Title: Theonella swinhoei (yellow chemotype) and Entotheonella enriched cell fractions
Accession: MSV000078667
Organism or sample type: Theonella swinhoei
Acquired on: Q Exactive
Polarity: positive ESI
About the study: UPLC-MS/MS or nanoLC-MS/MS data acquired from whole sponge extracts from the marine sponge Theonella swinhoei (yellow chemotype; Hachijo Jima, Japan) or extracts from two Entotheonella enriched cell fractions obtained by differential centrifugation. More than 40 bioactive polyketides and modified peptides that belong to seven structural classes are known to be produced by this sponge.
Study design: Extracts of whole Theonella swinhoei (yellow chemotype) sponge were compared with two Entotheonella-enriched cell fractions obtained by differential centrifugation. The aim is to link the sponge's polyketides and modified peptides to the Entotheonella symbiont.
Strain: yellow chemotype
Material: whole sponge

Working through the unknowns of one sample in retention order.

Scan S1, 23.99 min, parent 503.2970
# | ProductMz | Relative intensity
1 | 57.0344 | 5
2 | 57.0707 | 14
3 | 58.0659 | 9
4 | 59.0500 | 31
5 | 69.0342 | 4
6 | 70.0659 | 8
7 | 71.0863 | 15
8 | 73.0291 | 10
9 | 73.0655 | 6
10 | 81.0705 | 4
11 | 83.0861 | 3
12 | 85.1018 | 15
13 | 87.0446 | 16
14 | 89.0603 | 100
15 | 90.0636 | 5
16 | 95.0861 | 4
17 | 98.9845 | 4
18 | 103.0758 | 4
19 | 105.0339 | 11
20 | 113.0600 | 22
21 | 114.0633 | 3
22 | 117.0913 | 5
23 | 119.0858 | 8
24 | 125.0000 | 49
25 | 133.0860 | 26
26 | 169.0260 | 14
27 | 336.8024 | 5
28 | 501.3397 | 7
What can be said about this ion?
Small ions: 119.0858 C9H11+, 113.0600 C6H9O2+, 89.0603 C4H9O2+, 87.0446 C4H7O2+, 85.1018 C6H13+, 73.0655 C4H9O+, 73.0291 C3H5O2+, 71.0863 C5H11+, 70.0659 C4H8N+, 59.0500 C3H7O+, 58.0659 C3H8N+.

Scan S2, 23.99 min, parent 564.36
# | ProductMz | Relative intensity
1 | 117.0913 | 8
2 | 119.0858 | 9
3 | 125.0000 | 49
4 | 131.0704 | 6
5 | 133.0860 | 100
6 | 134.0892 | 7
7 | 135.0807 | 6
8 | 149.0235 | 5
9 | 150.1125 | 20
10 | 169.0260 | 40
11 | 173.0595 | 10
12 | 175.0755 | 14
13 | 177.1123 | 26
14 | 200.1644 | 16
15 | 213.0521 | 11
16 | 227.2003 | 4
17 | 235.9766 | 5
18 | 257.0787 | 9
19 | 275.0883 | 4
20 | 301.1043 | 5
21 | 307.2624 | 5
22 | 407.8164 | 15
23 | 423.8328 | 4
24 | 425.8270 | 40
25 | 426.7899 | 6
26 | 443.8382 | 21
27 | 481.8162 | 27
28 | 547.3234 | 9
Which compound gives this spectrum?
Small ions: 135.0807 C9H11O+, 119.0858 C9H11+, 117.0913 C6H13O2+.

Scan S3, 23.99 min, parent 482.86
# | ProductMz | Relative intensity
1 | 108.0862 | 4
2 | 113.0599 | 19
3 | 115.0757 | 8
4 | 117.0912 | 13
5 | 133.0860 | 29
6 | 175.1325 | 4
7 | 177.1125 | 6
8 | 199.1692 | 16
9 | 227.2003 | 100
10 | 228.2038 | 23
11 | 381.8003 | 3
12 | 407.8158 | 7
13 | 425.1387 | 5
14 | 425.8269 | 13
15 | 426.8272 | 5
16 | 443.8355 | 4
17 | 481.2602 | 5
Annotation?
Small ions: 117.0912 C6H13O2+, 115.0757 C6H11O2+, 113.0599 C6H9O2+.

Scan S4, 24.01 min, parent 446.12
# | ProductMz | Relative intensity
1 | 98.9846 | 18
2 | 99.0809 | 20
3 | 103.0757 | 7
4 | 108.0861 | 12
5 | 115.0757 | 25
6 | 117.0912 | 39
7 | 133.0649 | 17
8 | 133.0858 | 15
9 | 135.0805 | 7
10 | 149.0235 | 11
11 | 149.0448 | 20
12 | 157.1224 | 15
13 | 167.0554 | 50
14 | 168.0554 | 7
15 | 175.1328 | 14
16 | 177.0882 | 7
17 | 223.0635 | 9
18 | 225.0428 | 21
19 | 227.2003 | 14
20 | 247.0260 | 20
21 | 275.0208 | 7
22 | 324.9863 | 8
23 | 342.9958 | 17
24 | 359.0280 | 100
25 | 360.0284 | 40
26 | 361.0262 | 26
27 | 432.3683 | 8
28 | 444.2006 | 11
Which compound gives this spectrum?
Reads as siloxane background ion. Confidence 0.95.

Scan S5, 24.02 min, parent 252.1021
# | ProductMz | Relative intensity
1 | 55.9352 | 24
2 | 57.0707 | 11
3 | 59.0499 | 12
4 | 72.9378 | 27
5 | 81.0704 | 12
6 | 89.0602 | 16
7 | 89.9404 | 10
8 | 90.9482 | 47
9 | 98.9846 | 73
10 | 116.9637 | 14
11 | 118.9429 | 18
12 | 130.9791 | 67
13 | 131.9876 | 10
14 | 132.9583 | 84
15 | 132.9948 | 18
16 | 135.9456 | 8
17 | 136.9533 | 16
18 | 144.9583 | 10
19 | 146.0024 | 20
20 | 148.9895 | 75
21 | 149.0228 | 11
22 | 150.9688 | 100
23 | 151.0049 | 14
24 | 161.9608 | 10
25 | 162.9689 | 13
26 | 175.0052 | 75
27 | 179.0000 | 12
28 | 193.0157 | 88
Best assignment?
Likely iron adduct ion: FeC7H22N3O3+. Confidence 0.85.

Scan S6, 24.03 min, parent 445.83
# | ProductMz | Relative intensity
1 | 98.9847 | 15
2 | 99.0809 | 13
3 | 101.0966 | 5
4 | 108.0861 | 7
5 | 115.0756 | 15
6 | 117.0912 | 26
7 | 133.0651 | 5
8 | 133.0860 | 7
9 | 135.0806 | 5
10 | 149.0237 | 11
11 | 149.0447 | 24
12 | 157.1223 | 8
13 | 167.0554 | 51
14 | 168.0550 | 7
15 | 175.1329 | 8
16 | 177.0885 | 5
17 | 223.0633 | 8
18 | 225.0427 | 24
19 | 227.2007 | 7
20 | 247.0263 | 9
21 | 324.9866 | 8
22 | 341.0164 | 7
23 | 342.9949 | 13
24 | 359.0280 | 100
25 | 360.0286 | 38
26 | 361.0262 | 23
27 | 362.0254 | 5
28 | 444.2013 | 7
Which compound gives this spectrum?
Reads as siloxane background ion. Confidence 0.95.

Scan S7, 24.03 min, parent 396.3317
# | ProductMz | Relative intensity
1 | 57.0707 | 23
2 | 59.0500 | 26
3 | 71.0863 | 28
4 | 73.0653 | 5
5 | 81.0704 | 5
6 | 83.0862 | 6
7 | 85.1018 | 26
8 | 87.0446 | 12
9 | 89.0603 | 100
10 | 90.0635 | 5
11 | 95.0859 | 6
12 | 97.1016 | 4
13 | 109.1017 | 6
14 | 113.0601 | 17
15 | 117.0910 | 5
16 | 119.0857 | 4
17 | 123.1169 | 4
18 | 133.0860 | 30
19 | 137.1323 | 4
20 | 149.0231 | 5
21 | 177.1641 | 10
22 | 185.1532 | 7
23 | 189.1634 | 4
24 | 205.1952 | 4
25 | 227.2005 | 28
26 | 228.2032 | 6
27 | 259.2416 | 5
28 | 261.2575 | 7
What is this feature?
Small ions: 113.0601 C6H9O2+, 109.1017 C8H13+, 95.0859 C7H11+, 89.0603 C4H9O2+, 87.0446 C4H7O2+, 85.1018 C6H13+, 83.0862 C6H11+, 71.0863 C5H11+, 59.0500 C3H7O+, 57.0707 C4H9+.

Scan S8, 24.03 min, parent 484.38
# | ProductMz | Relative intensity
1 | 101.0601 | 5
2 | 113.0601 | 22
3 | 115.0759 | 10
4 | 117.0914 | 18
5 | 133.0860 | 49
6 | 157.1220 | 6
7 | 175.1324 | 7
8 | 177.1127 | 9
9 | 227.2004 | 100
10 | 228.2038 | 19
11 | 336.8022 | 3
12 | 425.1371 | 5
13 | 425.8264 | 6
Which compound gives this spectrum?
Small ions: 117.0914 C6H13O2+, 115.0759 C6H11O2+, 113.0601 C6H9O2+, 101.0601 C5H9O2+.
